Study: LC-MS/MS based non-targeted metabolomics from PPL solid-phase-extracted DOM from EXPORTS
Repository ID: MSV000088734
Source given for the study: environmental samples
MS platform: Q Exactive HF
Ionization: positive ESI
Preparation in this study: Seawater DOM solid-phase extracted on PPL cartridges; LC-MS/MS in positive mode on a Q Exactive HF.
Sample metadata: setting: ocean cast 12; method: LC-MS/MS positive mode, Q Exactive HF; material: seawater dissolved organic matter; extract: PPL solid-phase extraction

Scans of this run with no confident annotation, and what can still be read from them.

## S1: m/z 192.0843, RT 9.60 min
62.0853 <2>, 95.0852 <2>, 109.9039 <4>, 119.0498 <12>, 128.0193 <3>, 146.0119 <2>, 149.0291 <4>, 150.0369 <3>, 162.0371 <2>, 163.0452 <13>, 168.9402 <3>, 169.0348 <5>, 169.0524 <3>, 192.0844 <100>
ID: Ion formula probably C11H14NS+. The call may need more than this one scan.

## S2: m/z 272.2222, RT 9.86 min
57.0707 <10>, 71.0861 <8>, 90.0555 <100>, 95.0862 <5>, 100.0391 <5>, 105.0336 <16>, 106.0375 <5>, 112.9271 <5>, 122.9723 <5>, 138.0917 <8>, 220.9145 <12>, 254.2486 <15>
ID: Tentatively the lipid FA 12:0 amide of alanine (C15H29NO3, [M+H]+).
Peak assignments: m/z 138.0917 C8H12NO+; m/z 105.0336 C7H5O+; m/z 100.0391 C4H6NO2+; m/z 95.0862 C7H11+; m/z 90.0555 C3H8NO2+; m/z 71.0861 C5H11+; m/z 57.0707 C4H9+

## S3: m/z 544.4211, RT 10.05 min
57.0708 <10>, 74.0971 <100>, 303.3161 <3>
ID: Tentative formulas, best first: C30H58NO7+ (43% of fragment height). Small ions: 74.0971 C4H12N+.
